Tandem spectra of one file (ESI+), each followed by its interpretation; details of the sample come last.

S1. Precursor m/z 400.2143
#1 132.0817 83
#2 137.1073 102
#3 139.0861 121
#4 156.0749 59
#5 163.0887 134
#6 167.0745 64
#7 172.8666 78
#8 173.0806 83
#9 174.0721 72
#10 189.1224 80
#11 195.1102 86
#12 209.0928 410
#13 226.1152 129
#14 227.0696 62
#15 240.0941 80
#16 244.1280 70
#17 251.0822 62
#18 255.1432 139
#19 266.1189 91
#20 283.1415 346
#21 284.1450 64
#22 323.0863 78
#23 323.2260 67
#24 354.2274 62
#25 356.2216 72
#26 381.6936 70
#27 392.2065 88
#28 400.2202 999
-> Losses from the precursor: CO2 to 356.2216. By mass alone: 137.1073 C8H13N2+. Elutes at 1.4 min.

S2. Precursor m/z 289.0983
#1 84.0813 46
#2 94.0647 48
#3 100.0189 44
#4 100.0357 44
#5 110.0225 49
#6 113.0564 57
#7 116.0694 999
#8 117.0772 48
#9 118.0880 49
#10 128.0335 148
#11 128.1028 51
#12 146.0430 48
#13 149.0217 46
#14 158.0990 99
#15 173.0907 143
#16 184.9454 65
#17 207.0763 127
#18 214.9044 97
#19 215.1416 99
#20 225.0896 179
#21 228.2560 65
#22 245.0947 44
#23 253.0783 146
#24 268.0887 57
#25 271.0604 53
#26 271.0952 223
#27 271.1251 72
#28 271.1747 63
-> By mass alone: 116.0694 C5H10NO2+. Elutes at 1.5 min.

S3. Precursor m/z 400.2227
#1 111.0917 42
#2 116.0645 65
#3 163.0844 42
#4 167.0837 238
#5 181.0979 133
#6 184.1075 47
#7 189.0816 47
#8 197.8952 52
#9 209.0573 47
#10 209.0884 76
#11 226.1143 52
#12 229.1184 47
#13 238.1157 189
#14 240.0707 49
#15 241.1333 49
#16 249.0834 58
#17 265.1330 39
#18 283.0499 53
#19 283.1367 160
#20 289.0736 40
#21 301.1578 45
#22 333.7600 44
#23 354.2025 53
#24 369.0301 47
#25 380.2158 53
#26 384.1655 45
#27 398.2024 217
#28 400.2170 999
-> Losses from the precursor: HF to 380.2158. By mass alone: 111.0917 C6H11N2+. Elutes at 1.5 min.

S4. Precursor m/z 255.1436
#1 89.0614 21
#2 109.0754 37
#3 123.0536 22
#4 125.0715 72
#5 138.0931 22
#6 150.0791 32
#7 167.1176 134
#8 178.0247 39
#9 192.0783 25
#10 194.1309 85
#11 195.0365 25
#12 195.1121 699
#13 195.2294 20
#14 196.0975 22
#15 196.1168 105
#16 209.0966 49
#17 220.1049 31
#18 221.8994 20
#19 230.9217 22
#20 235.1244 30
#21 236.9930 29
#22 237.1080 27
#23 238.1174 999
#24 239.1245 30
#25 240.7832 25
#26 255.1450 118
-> Ion C11H19N4O3+, likely [M+H]+ of C11H18N4O3; structure open. Elutes at 1.5 min.
Possible structures for C11H18N4O3 [M+H]+ (probability): 22% NC(=O)NCCCC1NC(=O)C2CCCN2C1=O (in silico); 78% something else
Assigned peaks: m/z 255.1450 C11H19N4O3+ (precursor); m/z 238.1174 C11H16N3O3+; m/z 195.1121 C10H15N2O2+; m/z 167.1176 C9H15N2O+

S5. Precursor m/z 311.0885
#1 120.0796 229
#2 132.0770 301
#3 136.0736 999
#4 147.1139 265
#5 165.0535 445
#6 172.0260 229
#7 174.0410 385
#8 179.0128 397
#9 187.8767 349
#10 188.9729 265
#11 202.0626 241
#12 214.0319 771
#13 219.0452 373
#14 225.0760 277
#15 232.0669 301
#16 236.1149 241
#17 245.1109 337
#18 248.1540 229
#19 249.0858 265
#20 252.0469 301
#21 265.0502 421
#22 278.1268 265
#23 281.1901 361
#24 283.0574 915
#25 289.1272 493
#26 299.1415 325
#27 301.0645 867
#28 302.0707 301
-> Losses from the precursor: C2H4 to 283.0574. By mass alone: 120.0796 C8H10N+. Often a marker: 120.0796 (phenylalanine immonium); isomers are possible. Elutes at 1.5 min.

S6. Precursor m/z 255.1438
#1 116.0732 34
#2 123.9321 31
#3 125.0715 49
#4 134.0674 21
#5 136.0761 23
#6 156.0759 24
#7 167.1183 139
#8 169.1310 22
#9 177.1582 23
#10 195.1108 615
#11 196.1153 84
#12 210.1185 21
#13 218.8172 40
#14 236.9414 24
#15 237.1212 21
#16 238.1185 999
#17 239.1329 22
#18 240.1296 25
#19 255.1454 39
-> Composition C11H19N4O3+; not identified further. A better scan would help confirm this. Elutes at 1.5 min.
Possible structures for C11H18N4O3 [M+H]+ (probability): 18% NC(=O)NCCCC1NC(=O)C2CCCN2C1=O (in silico); 82% something else
Assigned peaks: m/z 255.1454 C11H19N4O3+ (precursor); m/z 238.1185 C11H16N3O3+; m/z 195.1108 C10H15N2O2+

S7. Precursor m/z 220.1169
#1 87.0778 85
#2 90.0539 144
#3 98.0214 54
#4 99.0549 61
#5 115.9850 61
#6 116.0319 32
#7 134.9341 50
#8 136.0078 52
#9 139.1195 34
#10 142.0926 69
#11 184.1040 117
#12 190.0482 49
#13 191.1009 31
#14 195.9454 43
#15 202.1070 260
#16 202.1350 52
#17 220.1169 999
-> Tentatively pantothenic acid, CC(C)(CO)C(O)C(=O)NCCC(=O)O or a related isomer (C9H17NO5, [M+H]+). Elutes at 1.5 min.

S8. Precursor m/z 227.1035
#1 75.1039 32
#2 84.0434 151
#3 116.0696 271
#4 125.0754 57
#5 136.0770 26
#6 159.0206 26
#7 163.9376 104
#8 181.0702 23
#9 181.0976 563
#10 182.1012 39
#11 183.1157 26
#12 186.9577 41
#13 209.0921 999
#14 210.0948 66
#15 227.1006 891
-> Tentatively Cyclo(Pro-Glu), O=C(O)CCC1NC(=O)C2CCCN2C1=O or a related isomer (C10H14N2O4, [M+H]+). A better scan would help confirm this. Elutes at 1.6 min.
Possible structures for C10H14N2O4 [M+H]+ (probability): 56% Cyclo(Pro-Glu), O=C(O)CCC1NC(=O)C2CCCN2C1=O; 3% PyroGlu-Pro, O=C1CCC(C(=O)N2CCCC2C(=O)O)N1; 41% something else
Assigned peaks: m/z 227.1006 C10H15N2O4+ (precursor); m/z 209.0921 C10H13N2O3+; m/z 116.0696 C5H10NO2+; m/z 84.0434 C4H6NO+

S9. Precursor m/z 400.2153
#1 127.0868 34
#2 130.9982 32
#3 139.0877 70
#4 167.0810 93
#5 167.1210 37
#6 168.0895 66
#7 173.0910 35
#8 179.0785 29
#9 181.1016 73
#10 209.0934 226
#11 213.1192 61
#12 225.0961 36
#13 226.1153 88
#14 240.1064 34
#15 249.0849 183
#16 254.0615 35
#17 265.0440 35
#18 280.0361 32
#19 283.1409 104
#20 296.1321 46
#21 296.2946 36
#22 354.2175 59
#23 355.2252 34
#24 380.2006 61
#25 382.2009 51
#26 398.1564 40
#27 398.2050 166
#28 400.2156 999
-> Losses from the precursor: H2O to 382.2009. By mass alone: 127.0868 C6H11N2O+. Elutes at 1.6 min.

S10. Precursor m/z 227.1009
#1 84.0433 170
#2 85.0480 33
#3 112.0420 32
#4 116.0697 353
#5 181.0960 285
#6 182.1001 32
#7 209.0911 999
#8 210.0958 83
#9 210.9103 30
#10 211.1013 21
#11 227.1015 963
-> Ion C10H15N2O4+, likely [M+H]+ of C10H14N2O4; structure open. Elutes at 1.6 min.
Assigned peaks: m/z 227.1015 C10H15N2O4+ (precursor); m/z 209.0911 C10H13N2O3+; m/z 181.0960 C9H13N2O2+; m/z 116.0697 C5H10NO2+; m/z 84.0433 C4H6NO+

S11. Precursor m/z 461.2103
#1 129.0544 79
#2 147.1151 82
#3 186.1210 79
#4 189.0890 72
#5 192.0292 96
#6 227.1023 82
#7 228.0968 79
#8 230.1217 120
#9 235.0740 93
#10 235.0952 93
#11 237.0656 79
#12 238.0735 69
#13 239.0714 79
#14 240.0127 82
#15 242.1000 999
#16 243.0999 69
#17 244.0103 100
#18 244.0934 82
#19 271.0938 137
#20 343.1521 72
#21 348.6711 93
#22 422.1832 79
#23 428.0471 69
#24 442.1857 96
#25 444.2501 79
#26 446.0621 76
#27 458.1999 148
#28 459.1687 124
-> Ion formula probably C18H34N2NaO10+. Another ion of the same compound would help confirm this. Elutes at 1.6 min.
Assigned peaks: m/z 243.0999 C15H15O3+; m/z 240.0127 C9H6NO7+; m/z 235.0952 C13H15O4+; m/z 235.0740 C16H11O2+; m/z 192.0292 C9H6NO4+; m/z 189.0890 C12H13O2+; m/z 147.1151 C11H15+; m/z 129.0544 C6H9O3+

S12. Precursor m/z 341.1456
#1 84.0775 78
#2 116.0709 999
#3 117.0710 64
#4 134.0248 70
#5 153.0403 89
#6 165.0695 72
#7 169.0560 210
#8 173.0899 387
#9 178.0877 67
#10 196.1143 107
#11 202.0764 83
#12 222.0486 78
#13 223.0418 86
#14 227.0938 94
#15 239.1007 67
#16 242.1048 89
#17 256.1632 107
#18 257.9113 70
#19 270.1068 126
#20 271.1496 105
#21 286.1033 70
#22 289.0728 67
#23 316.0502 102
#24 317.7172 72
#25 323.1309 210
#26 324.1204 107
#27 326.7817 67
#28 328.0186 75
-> Ion formula probably C14H21N4O6+. Elutes at 1.6 min.
Possible structures for C14H20N4O6 [M+H]+ (probability): 11% O=C(CNC(=O)C1CCC(=O)N1)NCC(=O)N1CCCC1C(=O)O (in silico); 89% something else
Assigned peaks: m/z 323.1309 C14H19N4O5+; m/z 286.1033 C11H16N3O6+; m/z 271.1496 C12H21N3O4+•; m/z 270.1068 C11H16N3O5+; m/z 239.1007 C11H15N2O4+; m/z 222.0486 C9H8N3O4+; m/z 173.0899 C7H13N2O3+; m/z 153.0403 C5H5N4O2+; m/z 116.0709 C5H10NO2+

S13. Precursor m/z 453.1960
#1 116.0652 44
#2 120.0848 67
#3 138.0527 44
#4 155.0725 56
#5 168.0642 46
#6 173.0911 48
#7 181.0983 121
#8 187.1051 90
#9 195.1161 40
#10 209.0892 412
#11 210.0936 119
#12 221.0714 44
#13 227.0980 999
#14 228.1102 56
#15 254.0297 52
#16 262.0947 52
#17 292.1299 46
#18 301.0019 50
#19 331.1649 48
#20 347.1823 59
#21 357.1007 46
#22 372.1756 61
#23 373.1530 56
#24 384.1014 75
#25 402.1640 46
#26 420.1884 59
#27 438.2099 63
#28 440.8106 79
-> Ion formula probably C20H29N4O8+. Another ion of the same compound would help confirm this. Elutes at 1.7 min.
Assigned peaks: m/z 372.1756 C16H26N3O7+; m/z 357.1007 C13H17N4O8+; m/z 331.1649 C18H23N2O4+; m/z 254.0297 C10H8NO7+; m/z 228.1102 C13H14N3O+; m/z 227.0980 C5H15N4O6+; m/z 209.0892 C10H13N2O3+; m/z 195.1161 C15H15+; m/z 187.1051 C8H15N2O3+; m/z 173.0911 C7H13N2O3+; m/z 168.0642 C8H10NO3+

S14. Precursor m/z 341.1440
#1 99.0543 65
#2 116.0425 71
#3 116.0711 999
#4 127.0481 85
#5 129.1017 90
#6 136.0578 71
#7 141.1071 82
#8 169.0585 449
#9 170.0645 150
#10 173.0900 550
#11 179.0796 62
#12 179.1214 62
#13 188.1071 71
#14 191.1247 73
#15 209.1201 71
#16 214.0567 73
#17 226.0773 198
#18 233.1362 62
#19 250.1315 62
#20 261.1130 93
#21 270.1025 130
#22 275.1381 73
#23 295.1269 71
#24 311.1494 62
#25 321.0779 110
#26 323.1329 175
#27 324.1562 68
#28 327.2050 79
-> Losses from the precursor: H2O to 323.1329. By mass alone: 116.0711 C5H10NO2+, 99.0543 C4H7N2O+. Elutes at 1.7 min.

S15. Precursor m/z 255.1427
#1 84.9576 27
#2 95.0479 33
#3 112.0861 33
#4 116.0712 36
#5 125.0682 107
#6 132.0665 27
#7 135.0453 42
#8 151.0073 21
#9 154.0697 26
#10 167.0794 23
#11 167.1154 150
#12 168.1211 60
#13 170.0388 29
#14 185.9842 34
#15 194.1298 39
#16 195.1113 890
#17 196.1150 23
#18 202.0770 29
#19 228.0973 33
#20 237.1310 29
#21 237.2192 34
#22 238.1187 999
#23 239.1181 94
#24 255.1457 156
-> Ion formula probably C11H19N4O3+. A better scan would help confirm this. Elutes at 1.7 min.
Assigned peaks: m/z 255.1457 C11H19N4O3+ (precursor); m/z 238.1187 C11H16N3O3+; m/z 195.1113 C10H15N2O2+; m/z 167.1154 C9H15N2O+

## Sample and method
Source: Homo sapiens
Mass spectrometer: maXis impact HD
Preparation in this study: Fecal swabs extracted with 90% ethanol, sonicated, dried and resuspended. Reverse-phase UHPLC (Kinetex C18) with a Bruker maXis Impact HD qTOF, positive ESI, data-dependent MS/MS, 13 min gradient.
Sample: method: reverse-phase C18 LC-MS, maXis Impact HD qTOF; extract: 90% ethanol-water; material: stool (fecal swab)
Title: American Gut Phase 1 - Metabolomics
Keywords: human, stool, fecal, metabolome
